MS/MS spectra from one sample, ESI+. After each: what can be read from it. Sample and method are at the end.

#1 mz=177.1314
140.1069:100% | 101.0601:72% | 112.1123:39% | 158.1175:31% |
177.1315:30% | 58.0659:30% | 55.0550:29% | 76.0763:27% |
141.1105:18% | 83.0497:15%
[M+H]+ of C8H17NO3; best candidate, uncertain: 5-(2-hydroxypropylamino)pentanoic acid, CC(O)CNCCCCC(=O)O. The selected precursor is its M+1 isotope peak. Elutes at 0.4 min.

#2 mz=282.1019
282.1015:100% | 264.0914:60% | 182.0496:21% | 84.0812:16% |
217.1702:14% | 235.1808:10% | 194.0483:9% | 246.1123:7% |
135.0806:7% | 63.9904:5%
Tentative composition C11H16N5O2S+. Elutes at 3.0 min.
Annotated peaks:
  282.1015 C11H16N5O2S+ precursor
  264.0914 C11H14N5OS+ (H2O lost)
  182.0496 C6H8N5S+ (C5H8O2 lost)
  84.0812 C5H10N+ (C6H6N4O2S lost)

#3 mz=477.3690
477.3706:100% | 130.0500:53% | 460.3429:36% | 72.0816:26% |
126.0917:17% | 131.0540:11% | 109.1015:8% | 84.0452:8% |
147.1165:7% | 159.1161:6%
Ion C28H49N2O4+, likely [M+H]+ of C28H48N2O4; structure open. Likely class: Steroids and steroid derivatives. Elutes at 3.7 min.
Candidates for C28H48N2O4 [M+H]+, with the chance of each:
  CC(CCC(=O)NCCCCN)C1CCC2C3C(=O)C(O)C4CC(O)CCC4(C)C3CCC12C (in silico) 11%
  CC(CCC(=O)NCCCCN)C1CCC2C3C(=O)CC4CC(O)CCC4(C)C3CC(O)C12C (in silico) 3%
  not listed 86%
Annotated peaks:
  477.3706 C28H49N2O4+ precursor
  460.3429 C28H46NO4+ (NH3 lost)
  159.1161 C12H15+
  147.1165 C11H15+
  130.0500 C5H8NO3+
  126.0917 C7H12NO+
  109.1015 C8H13+
  84.0452 C4H6NO+
  72.0816 C4H10N+

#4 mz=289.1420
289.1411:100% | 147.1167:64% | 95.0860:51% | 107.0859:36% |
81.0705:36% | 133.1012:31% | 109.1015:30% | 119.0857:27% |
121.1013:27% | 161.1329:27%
Tentative composition C15H22NaO4+. Elutes at 4.5 min.
Annotated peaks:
  289.1411 C15H22NaO4+ precursor
  161.1329 C12H17+ (C3H5NaO4 lost)
  147.1167 C11H15+ (C4H7NaO4 lost)
  133.1012 C10H13+ (C5H9NaO4 lost)
  121.1013 C9H13+ (C6H9NaO4 lost)
  119.0857 C9H11+ (C6H11NaO4 lost)
  109.1015 C8H13+ (C7H9NaO4 lost)
  107.0859 C8H11+ (C7H11NaO4 lost)
  95.0860 C7H11+ (C8H11NaO4 lost)
  81.0705 C6H9+

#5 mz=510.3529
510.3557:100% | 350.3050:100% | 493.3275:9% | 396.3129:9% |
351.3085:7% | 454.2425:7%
Tentative formulas, best first: C27H48N3O6+ (score 0.72, explains 75%). Assuming C27H48N3O6+: main product ions: 493.3275 C27H45N2O6+, 350.3050 C22H40NO2+. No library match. Elutes at 4.9 min.

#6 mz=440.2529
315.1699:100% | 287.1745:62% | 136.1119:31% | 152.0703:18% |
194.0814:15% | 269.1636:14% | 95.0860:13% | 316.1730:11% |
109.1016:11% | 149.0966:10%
Small ions: 152.0703 C8H10NO2+, 149.0966 C10H13O+, 136.1119 C9H14N+, 109.1016 C8H13+, 95.0860 C7H11+. No formula scored well. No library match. Elutes at 5.1 min.

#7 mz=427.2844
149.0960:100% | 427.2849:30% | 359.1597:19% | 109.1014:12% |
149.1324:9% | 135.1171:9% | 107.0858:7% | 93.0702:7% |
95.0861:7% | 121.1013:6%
Tentative composition C27H39O4+. Elutes at 6.1 min.
Annotated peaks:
  427.2849 C27H39O4+ precursor
  149.1324 C11H17+
  149.0960 C10H13O+
  135.1171 C10H15+
  121.1013 C9H13+
  109.1014 C8H13+
  107.0858 C8H11+
  95.0861 C7H11+
  93.0702 C7H9+

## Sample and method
Organism or sample type: Rattus norvegicus
MS platform: Q Exactive
Preparation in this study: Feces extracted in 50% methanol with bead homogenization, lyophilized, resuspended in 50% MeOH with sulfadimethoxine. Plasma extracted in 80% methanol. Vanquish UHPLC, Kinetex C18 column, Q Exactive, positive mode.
Treatment: control diet
Strain: Sprague Dawley
Material: feces
Time: time point 2
Extract: methanol-water methanol-water (1:1)
Method: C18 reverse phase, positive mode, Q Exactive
Latitude and longitude as deposited: 42.06 N, 87.67 W
Study: ONR Primary - Stool and Plasma
